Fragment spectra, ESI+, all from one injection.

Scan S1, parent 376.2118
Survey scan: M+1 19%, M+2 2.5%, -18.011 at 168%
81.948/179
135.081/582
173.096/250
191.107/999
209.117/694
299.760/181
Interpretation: [M+NH4]+ of C21H26O5, probably Bisphenol A (2,3-dihydroxypropyl) glycidyl ether, CC(C)(c1ccc(OCC(O)CO)cc1)c1ccc(OCC2CO2)cc1. Confidence 0.87. Retention 2.8 min.
Possible structures for C21H26O5 [M+NH4]+ (probability): Bisphenol A (2,3-dihydroxypropyl) glycidyl ether, CC(C)(c1ccc(OCC(O)CO)cc1)c1ccc(OCC2CO2)cc1 (87%); other (13%)
Peaks: 209.117 = C12H17O3+ (*C(C)(C)c1ccc(OCC(O)CO)cc1); 191.107 = C12H15O2+ (*C(C)(C)c1ccc(OCC2CO2)cc1); 135.081 = C9H11O+

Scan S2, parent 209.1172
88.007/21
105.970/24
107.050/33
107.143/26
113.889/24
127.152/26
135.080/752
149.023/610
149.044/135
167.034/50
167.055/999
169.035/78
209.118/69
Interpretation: The ion is C12H17O3+. Possibly formed in the source. Some main peaks are unassigned, so the spectrum may be mixed. The spectrum may be mixed. Retention 2.8 min.

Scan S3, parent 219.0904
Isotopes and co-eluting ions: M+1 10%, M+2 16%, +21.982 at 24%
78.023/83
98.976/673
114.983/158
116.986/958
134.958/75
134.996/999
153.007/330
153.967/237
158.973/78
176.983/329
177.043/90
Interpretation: Likely calcium adduct ion: CaC8H19O4+. Confidence 0.91. Retention 2.8 min.

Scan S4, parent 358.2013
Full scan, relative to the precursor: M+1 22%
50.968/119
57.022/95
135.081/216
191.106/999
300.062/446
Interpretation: [M+NH4]+ of C21H24O4; a weak lead is Bisphenol A diglycidyl ether, CC(C)(c1ccc(OCC2CO2)cc1)c1ccc(OCC2CO2)cc1 or something close to it. Confidence 0.53. Retention 2.9 min.
Possible structures for C21H24O4 [M+NH4]+ (probability): Bisphenol A diglycidyl ether, CC(C)(c1ccc(OCC2CO2)cc1)c1ccc(OCC2CO2)cc1 (49%); other (51%)
Peaks: 191.106 = C12H15O2+; 135.081 = C9H11O+

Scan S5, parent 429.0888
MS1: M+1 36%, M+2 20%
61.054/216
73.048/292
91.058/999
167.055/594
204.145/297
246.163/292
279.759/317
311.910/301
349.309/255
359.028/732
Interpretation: Reads as siloxane background ion. A better scan would help confirm this. Confidence 0.93. Retention 2.8 min.

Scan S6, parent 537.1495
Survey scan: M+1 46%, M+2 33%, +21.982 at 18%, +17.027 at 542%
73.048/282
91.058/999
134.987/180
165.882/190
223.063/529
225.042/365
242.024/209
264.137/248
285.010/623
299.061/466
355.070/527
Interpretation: Reads as siloxane background ion. Confidence 0.95. Retention 2.8 min.

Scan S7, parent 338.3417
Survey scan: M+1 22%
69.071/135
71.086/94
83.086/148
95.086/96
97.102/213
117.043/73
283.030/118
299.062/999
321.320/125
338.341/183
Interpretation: Tentative composition C22H44NO+. A better scan would help confirm this. Some main peaks are unassigned, so the spectrum may be mixed. Retention 2.9 min.

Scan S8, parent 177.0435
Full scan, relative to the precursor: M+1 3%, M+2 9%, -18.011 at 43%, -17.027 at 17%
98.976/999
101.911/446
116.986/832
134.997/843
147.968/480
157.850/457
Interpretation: Likely calcium adduct ion: CaC5H13O4+. Confidence 0.96. Retention 2.8 min.

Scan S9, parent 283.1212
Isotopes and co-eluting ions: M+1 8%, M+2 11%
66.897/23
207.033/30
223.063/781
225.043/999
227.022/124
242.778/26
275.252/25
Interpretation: Reads as siloxane background ion. Confidence 0.95. Retention 2.8 min.

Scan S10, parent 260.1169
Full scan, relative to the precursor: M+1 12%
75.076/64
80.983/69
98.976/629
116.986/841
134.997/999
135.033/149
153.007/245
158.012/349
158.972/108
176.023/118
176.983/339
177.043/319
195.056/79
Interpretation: Likely calcium adduct ion: CaC10H22NO4+. Confidence 0.93. Retention 2.8 min.

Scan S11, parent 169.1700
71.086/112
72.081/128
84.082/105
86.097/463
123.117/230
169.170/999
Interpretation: Likely formula C10H20N2 ([M+H]+, ion C10H21N2+). Confidence 0.88. The spectrum may be mixed. Retention 2.8 min.
Possible structures for C10H20N2 [M+H]+ (probability): 4-Piperidinopiperidine, C1CCN(C2CCNCC2)CC1 (30%); 1,1'-Bipiperidine, C1CCN(N2CCCCC2)CC1 (3%); 1,6-diazabicyclo[4.4.2]dodecane, C1CCN2CCCCN(C1)CC2 (3%); other (64%)
Peaks: 169.170 = C10H21N2+ precursor; 123.117 = C9H15+; 86.097 = C5H12N+; 84.082 = C5H10N+; 72.081 = C4H10N+; 71.086 = C5H11+

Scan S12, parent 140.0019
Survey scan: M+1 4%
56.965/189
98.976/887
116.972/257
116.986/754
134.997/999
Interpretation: Reads as inorganic or metal-containing ion. Confidence 0.80. Retention 2.8 min.

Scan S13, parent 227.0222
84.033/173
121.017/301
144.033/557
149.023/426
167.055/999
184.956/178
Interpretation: Reads as siloxane background ion. Confidence 0.95. The spectrum may be mixed. Retention 2.8 min.

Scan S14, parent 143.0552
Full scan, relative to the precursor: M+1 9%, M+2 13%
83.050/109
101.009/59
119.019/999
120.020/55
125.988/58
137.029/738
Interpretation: Likely magnesium adduct ion: MgC5H11O3+. Confidence 0.75. Retention 2.8 min.

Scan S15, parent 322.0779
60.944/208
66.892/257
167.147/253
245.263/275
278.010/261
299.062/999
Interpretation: Reads as siloxane background ion. A better scan would help confirm this. Confidence 0.93. Retention 2.9 min.

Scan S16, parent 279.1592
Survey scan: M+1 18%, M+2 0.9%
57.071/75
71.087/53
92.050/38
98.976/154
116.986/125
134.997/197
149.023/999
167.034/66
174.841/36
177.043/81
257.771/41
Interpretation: Tentatively MEHP, CCCCC(CC)COC(=O)c1ccccc1C(=O)O (C16H22O4, [M+H]+). Class: Benzene and substituted derivatives. Confidence 0.55. Retention 2.8 min.
Possible structures for C16H22O4 [M+H]+ (probability): MEHP, CCCCC(CC)COC(=O)c1ccccc1C(=O)O (55%); Dibutyl phthalate, CCCCOC(=O)c1ccccc1C(=O)OCCCC (8%); Octyl hydrogen phthalate, CCCCCCCCOC(=O)c1ccccc1C(=O)O (6%); Diisobutyl phthalate, CC(C)COC(=O)c1ccccc1C(=O)OCC(C)C (4%); other (27%)
Peaks: 167.034 = C8H7O4+; 149.023 = C8H5O3+; 71.087 = C5H11+; 57.071 = C4H9+

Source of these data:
Source: Homo sapiens
Mass spectrometer: Thermo Scientific Q Exactive Orbitrap
Time: 1 month after transplantation
Method: lipidomics positive mode
Treatment: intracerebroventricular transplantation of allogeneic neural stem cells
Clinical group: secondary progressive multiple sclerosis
Material: cerebrospinal fluid
Run details: time group: FU1
Data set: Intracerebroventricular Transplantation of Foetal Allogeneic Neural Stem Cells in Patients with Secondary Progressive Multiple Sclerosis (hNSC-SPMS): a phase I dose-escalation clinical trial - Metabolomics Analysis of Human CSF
